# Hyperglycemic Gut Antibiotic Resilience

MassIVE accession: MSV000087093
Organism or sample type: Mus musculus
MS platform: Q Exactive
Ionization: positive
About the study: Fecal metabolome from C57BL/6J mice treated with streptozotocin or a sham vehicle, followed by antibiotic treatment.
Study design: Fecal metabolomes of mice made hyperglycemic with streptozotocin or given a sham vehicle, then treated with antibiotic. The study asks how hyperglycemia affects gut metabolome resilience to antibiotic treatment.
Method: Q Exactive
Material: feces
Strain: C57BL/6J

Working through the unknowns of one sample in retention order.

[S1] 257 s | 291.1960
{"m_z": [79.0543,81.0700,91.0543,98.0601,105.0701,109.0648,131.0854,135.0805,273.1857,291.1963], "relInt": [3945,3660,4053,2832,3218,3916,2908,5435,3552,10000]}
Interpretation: Losses from the precursor: H2O to 273.1857. Small ions: 131.0854 C10H11+, 105.0701 C8H9+, 91.0543 C7H7+, 81.0700 C6H9+, 79.0543 C6H7+. Often a marker: 91.0543 (benzyl or tropylium); isomers are possible.

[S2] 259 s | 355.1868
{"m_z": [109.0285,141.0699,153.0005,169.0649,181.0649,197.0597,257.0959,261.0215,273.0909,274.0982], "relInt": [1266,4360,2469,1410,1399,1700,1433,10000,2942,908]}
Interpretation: Ion formula C17H27N2O6+; adduct and structure open. This scan alone may not settle the call. Some main peaks are unassigned, so the spectrum may be mixed.

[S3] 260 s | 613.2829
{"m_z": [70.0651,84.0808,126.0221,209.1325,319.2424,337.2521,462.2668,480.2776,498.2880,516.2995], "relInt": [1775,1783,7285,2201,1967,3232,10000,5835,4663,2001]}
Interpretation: Tentatively 3-Sulfocholyltaurine, CC(CCC(=O)NCCS(=O)(=O)O)C1CCC2C3C(O)CC4CC(OS(=O)(=O)O)CCC4(C)C3CC(O)C12C or a related isomer (C26H45NO10S2, [M+NH4]+). Class: Steroids and steroid derivatives. Estimated probability 0.52.
Peak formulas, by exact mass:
70.0651: C4H8N+
84.0808: C5H10N+
126.0221: C2H8NO3S+
462.2668: C22H40NO9+
480.2776: C22H42NO10+
516.2995: C26H46NO7S+ (loss of H3NO3S)
Candidates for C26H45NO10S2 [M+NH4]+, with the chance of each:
3-Sulfocholyltaurine, CC(CCC(=O)NCCS(=O)(=O)O)C1CCC2C3C(O)CC4CC(OS(=O)(=O)O)CCC4(C)C3CC(O)C12C (0.26)
CC(CCC(=O)NCCS(=O)(=O)O)C1CCC2C3C(OS(=O)(=O)O)CC4CC(O)CCC4(C)C3CC(O)C12C (0.16)
none of these (0.58)

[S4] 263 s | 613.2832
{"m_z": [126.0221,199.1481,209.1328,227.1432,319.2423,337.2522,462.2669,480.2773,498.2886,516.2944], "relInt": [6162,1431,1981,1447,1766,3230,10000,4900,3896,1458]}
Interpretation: Tentatively 3-Sulfocholyltaurine, CC(CCC(=O)NCCS(=O)(=O)O)C1CCC2C3C(O)CC4CC(OS(=O)(=O)O)CCC4(C)C3CC(O)C12C or a related isomer (C26H45NO10S2, [M+NH4]+). Class: Steroids and steroid derivatives. Estimated probability 0.52.
Peak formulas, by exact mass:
126.0221: C2H8NO3S+
199.1481: C15H19+
227.1432: C16H19O+
462.2669: C22H40NO9+
480.2773: C22H42NO10+
498.2886: C23H48NO6S2+
Candidates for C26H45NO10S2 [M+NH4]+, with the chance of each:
3-Sulfocholyltaurine, CC(CCC(=O)NCCS(=O)(=O)O)C1CCC2C3C(O)CC4CC(OS(=O)(=O)O)CCC4(C)C3CC(O)C12C (0.26)
CC(CCC(=O)NCCS(=O)(=O)O)C1CCC2C3C(OS(=O)(=O)O)CC4CC(O)CCC4(C)C3CC(O)C12C (0.16)
none of these (0.58)

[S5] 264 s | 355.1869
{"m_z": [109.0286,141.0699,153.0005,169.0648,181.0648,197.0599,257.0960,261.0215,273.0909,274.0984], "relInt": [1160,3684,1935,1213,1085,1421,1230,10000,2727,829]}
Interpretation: Small ions: 141.0699 C11H9+.

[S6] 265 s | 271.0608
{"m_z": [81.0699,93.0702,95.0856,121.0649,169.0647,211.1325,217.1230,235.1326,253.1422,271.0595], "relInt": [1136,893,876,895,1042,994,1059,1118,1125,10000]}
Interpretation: Unassigned.

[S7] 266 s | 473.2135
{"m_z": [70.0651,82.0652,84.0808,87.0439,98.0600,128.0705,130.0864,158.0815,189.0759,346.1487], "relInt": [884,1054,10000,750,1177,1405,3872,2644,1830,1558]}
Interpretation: Tentative formulas, best first: C21H33N2O10+ (score 0.17, explains 100%). Small ions: 87.0439 C4H7O2+, 84.0808 C5H10N+, 82.0652 C5H8N+, 70.0651 C4H8N+. Often a marker: 84.0808 (lysine or pipecolate immonium); isomers are possible.

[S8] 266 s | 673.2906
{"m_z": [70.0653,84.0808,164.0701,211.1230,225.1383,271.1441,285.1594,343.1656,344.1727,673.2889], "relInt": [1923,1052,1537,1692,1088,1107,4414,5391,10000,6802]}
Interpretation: Small ions: 84.0808 C5H10N+, 70.0653 C4H8N+. Often a marker: 70.0653 (proline immonium); isomers are possible.
